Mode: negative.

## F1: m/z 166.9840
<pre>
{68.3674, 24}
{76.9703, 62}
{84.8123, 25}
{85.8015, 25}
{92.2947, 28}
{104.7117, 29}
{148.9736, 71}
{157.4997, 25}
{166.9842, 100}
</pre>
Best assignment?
Likely inorganic or metal-containing ion. (p = 0.80). RT = 15.3 min CE 77.

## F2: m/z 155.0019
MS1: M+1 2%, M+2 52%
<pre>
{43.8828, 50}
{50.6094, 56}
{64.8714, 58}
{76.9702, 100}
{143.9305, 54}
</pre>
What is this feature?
Ion formula C3H7O5S-; adduct and structure open. This scan alone may not settle the call. RT = 15.4 min CE 77.

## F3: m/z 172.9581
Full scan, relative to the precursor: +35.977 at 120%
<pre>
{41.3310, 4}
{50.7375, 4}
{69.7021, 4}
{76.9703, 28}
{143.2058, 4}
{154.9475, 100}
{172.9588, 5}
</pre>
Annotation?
Ion formula probably C2H5O5S2-. This scan alone may not settle the call. (p = 0.87). RT = 15.4 min CE 77.
Peak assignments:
76.9703 CHO2S-
154.9475 C2H3O4S2-
172.9588 C2H5O5S2- (precursor)

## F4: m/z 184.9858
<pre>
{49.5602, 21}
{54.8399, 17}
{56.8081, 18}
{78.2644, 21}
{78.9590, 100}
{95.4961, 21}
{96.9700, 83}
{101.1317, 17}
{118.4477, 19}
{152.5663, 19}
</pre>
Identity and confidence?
Likely formula C3H7O7P ([M-H]-, ion C3H6O7P-). (p = 0.96). RT = 15.4 min CE 77.
Peak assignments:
78.9590 O3P-
96.9700 H2O4P-
Ranked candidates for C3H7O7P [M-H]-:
3-phosphoglyceric acid, O=C(O)C(O)COP(=O)(O)O, p=0.21
2-phosphoglyceric acid, O=C(O)C(CO)OP(=O)(O)O, p=0.12
something else, p=0.67

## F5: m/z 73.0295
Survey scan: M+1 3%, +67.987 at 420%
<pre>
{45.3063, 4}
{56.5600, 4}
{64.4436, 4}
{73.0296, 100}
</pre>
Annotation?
Ion formula probably C3H5O2-. This scan alone may not settle the call. RT = 15.4 min CE 77.

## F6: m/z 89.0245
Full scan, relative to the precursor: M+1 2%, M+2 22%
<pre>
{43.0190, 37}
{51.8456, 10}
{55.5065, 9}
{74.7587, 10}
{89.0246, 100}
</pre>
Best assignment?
Ion formula C3H5O3-; adduct and structure open. This scan alone may not settle the call. (p = 0.98). RT = 15.4 min CE 77.
Peak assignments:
43.0190 C2H3O-
89.0246 C3H5O3- (precursor)

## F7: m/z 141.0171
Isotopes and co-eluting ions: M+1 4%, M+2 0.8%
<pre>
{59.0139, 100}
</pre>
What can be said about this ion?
Probably not a sample metabolite as such: salt cluster ion, C4H6O4Na-. This scan alone may not settle the call. (p = 0.95). RT = 15.3 min CE 77.

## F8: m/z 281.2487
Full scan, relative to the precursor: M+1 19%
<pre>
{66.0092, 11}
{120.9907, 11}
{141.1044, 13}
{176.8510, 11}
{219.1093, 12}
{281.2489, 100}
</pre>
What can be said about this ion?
Ion formula C18H33O2-; adduct and structure open. RT = 15.4 min CE 77.

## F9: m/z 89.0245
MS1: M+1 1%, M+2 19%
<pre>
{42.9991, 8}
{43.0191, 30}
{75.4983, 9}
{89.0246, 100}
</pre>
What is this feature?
Ion formula C3H5O3-; adduct and structure open. (p = 1.00). RT = 15.3 min CE 77.
Peak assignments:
43.0191 C2H3O-
89.0246 C3H5O3- (precursor)

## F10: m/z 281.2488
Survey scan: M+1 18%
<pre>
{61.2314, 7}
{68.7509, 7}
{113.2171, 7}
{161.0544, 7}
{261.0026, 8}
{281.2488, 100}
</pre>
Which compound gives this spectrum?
Ion formula C18H33O2-; adduct and structure open. This scan alone may not settle the call. RT = 15.3 min CE 77.

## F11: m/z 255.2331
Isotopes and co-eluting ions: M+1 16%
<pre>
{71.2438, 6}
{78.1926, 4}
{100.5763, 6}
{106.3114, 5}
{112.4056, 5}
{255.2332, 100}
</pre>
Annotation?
Ion formula probably C16H31O2-. This scan alone may not settle the call. RT = 15.3 min CE 77.

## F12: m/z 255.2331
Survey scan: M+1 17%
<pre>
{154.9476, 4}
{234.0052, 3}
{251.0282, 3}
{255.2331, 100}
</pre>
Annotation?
Ion formula C16H31O2-; adduct and structure open. RT = 15.4 min CE 77.

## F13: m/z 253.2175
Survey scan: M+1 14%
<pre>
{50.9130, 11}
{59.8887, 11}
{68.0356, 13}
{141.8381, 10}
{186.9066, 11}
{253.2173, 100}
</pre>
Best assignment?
Ion formula C16H29O2-; adduct and structure open. RT = 15.3 min CE 77.

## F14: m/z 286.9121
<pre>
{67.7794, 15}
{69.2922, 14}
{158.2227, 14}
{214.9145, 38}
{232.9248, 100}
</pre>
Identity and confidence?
Likely inorganic or metal-containing ion. This scan alone may not settle the call. (p = 0.78). RT = 15.4 min CE 77.

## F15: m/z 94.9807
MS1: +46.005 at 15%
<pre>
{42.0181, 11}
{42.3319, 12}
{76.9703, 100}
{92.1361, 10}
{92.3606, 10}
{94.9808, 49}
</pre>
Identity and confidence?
Ion formula CH3O3S-; adduct and structure open. This scan alone may not settle the call. (p = 0.98). RT = 15.4 min CE 77.
Peak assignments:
76.9703 CHO2S-
94.9808 CH3O3S- (precursor)
Ranked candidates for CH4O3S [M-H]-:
Methanesulfonic acid, CS(=O)(=O)O, p=0.22
C=S(=O)(O)O, p=0.05
hydroxymethanesulfinic acid, O=S(O)CO, p=0.04
something else, p=0.69

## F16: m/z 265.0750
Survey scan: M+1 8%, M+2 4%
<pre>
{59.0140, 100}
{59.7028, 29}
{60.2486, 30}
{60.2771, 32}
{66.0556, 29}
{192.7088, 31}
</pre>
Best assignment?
Ion formula C10H17O6S-; adduct and structure open. This scan alone may not settle the call. Much of the strong signal is not assigned to this ion. RT = 15.3 min CE 77.

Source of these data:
Instrument: Thermo Orbitrap Exploris 240
Preparation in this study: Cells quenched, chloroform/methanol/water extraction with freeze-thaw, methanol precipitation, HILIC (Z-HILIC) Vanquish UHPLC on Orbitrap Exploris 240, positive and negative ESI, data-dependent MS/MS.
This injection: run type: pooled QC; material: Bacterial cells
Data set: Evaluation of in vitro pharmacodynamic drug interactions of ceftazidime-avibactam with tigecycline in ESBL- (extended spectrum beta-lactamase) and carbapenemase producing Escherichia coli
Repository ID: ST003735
